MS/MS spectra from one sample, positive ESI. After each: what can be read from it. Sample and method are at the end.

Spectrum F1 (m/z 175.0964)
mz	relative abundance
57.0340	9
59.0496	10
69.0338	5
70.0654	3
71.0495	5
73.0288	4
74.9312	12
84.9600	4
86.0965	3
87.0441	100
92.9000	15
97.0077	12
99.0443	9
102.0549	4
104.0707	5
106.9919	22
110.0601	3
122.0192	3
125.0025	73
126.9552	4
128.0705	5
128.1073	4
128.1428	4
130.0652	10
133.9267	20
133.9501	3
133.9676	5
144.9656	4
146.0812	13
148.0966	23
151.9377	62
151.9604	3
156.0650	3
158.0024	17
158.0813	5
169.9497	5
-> Likely formula C8H14O4 ([M+H]+, ion C8H15O4+). Some main peaks are unassigned, so the spectrum may be mixed. Elutes at 1.1 min.

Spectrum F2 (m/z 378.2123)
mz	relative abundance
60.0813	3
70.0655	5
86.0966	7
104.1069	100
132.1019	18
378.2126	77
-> Ion formula probably C17H32NO8+. Another ion of the same compound would help confirm this. Elutes at 1.1 min.
Peak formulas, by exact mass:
- 70.0655 C4H8N+
- 86.0966 C5H12N+
- 104.1069 C5H14NO+
- 132.1019 C6H14NO2+
- 378.2126 C17H32NO8+ (precursor)

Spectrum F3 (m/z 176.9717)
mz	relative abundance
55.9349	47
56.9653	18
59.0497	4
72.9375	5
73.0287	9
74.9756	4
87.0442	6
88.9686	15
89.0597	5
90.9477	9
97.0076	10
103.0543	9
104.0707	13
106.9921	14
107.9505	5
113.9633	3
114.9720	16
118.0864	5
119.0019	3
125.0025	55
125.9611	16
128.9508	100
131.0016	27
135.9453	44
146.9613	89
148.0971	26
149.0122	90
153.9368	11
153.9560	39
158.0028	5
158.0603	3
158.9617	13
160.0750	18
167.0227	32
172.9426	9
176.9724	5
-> Reads as inorganic or metal-containing ion. Elutes at 1.2 min.

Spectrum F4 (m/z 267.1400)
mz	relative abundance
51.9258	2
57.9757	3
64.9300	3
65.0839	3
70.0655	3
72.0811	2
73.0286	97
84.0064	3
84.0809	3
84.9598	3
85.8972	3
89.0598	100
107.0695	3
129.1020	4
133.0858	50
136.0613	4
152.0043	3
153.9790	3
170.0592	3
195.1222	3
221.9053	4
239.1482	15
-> By mass alone: 89.0598 C4H9O2+, 73.0286 C3H5O2+. Possible markers: 89.0598 (polyethylene glycol unit). Elutes at 1.2 min.

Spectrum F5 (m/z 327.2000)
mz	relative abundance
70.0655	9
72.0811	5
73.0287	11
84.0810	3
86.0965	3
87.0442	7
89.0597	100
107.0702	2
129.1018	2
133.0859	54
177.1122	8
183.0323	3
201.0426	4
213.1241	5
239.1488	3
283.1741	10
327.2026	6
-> Likely heptaethylene glycol, OCCOCCOCCOCCOCCOCCOCCO (C14H30O8, [M+H]+). Class: Organooxygen compounds. Elutes at 1.2 min.
Peak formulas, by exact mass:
- 73.0287 C3H5O2+
- 87.0442 C4H7O2+
- 89.0597 C4H9O2+
- 133.0859 C6H13O3+
- 177.1122 C8H17O4+
- 283.1741 C12H27O7+ (loss of C2H4O)
- 327.2026 C14H31O8+ (precursor)
Ranked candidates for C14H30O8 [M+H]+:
- heptaethylene glycol, OCCOCCOCCOCCOCCOCCOCCO, p=0.72
- other, p=0.28

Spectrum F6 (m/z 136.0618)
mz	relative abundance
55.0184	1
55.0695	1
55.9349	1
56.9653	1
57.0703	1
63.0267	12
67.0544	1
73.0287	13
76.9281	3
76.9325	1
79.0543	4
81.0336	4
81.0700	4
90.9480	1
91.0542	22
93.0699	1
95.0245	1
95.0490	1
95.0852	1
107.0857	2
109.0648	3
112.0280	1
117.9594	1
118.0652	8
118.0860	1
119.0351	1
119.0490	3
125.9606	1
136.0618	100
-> Ion formula probably C5H6N5+. Elutes at 1.2 min.

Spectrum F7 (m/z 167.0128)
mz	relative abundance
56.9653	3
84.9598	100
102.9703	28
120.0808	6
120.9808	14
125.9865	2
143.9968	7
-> Reads as inorganic or metal-containing ion. Elutes at 1.2 min.

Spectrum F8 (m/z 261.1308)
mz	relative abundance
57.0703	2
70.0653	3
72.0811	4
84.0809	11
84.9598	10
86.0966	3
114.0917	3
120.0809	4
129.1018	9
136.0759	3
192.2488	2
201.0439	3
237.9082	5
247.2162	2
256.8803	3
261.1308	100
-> By mass alone: 136.0759 C8H10NO+, 120.0809 C8H10N+, 114.0917 C6H12NO+, 86.0966 C5H12N+, 84.0809 C5H10N+, 72.0811 C4H10N+, 70.0653 C4H8N+, 57.0703 C4H9+. Possible markers: 136.0759 (tyrosine immonium), 120.0809 (phenylalanine immonium), 86.0966 (leucine or isoleucine immonium). Elutes at 1.2 min.

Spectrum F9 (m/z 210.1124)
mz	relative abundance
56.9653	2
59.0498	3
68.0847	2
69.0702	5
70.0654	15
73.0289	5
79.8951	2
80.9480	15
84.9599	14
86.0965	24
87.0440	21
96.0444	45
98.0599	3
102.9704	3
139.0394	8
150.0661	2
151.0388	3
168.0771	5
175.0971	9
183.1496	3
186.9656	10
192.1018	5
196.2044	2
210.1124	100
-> Likely formula C11H15NO3 ([M+H]+, ion C11H16NO3+). Elutes at 1.3 min.
Peak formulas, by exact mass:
- 59.0498 C3H7O+
- 69.0702 C5H9+
- 70.0654 C4H8N+
- 73.0289 C3H5O2+
- 86.0965 C5H12N+
- 87.0440 C4H7O2+
- 96.0444 C5H6NO+
- 98.0599 C5H8NO+
- 139.0394 C7H7O3+ (loss of C4H9N)
- 151.0388 C8H7O3+ (loss of C3H9N)
- 192.1018 C11H14NO2+ (loss of H2O)
- 210.1124 C11H16NO3+ (precursor)

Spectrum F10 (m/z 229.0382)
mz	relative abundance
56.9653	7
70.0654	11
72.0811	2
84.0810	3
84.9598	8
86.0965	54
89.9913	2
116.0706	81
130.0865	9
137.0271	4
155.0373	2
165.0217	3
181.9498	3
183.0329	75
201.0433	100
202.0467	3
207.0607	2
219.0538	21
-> Losses from the precursor: CO to 201.0433, CH2O2 to 183.0329. By mass alone: 70.0654 C4H8N+. Tentative formulas, best first: C9H10ClN2O3+, score 0.15. Elutes at 1.3 min.

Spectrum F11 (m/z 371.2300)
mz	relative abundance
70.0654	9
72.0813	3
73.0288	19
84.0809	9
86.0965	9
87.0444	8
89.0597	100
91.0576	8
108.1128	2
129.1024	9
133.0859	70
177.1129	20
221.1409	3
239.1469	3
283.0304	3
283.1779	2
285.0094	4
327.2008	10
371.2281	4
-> [M+H]+ of C16H34O9; probably Octaethylene glycol, OCCOCCOCCOCCOCCOCCOCCOCCO or a near isomer. Elutes at 1.3 min.
Peak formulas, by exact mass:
- 73.0288 C3H5O2+
- 87.0444 C4H7O2+
- 89.0597 C4H9O2+
- 133.0859 C6H13O3+
- 177.1129 C8H17O4+
- 327.2008 C14H31O8+ (loss of C2H4O)
- 371.2281 C16H35O9+ (precursor)
Ranked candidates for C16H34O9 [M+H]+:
- Octaethylene glycol, OCCOCCOCCOCCOCCOCCOCCOCCO, p=0.45
- other, p=0.55

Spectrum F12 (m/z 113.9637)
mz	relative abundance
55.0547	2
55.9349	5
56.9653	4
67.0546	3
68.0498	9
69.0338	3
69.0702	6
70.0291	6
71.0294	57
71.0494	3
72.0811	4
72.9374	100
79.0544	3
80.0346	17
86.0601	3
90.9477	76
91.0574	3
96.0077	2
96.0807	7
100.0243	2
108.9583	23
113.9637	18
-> Reads as iron adduct ion (FeC2H4NO+). Elutes at 1.3 min.

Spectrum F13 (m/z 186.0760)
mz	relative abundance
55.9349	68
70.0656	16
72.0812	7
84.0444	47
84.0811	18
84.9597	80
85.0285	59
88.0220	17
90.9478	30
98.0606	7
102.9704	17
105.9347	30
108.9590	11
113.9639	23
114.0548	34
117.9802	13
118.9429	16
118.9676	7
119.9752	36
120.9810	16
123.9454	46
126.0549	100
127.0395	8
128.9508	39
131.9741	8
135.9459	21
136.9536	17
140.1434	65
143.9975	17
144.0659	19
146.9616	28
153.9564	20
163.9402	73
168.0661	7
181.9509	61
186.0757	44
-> Composition C8H12NO4+; not identified further. This scan alone may not settle the call. Some main peaks are unassigned, so the spectrum may be mixed. Elutes at 1.3 min.

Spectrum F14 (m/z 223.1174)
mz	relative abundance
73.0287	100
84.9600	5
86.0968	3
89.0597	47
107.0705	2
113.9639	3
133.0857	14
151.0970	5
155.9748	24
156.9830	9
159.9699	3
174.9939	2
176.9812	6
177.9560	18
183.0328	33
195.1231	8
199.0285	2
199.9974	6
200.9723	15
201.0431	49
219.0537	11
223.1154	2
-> [M+H]+ of C9H18O6; best candidate, uncertain: 2-[2-[2-(2-hydroxyethoxy)ethoxy]ethoxy]ethyl formate, O=COCCOCCOCCOCCO. Elutes at 1.3 min.
Peak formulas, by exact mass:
- 73.0287 C3H5O2+
- 89.0597 C4H9O2+
- 133.0857 C6H13O3+ (loss of C3H6O3)
- 151.0970 C6H15O4+ (loss of C3H4O2)
- 195.1231 C8H19O5+ (loss of CO)
- 223.1154 C9H19O6+ (precursor)
Ranked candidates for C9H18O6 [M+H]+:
- 2-[2-[2-(2-hydroxyethoxy)ethoxy]ethoxy]ethyl formate, O=COCCOCCOCCOCCO, p=0.52
- other, p=0.48

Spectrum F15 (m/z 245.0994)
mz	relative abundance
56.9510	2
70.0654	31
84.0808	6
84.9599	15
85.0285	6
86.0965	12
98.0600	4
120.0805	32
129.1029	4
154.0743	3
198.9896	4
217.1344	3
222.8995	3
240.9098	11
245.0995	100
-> Reads as inorganic or metal-containing ion. This scan alone may not settle the call. Elutes at 1.3 min.

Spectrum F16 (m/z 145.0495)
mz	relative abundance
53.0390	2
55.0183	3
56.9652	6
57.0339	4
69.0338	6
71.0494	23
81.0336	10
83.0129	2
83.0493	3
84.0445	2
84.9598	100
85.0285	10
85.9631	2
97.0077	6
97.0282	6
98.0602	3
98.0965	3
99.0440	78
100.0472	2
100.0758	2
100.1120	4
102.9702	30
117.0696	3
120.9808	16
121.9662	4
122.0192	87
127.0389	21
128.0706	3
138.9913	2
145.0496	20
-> Ion formula probably C6H9O4+. Some main peaks are unassigned, so the spectrum may be mixed. Elutes at 1.3 min.

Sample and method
Source given for the study: environmental samples
Acquired on: Q Exactive
Preparation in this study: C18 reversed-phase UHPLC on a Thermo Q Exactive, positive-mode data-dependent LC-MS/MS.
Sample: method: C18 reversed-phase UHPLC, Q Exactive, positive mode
Data set: EMP 500 Metabolomics
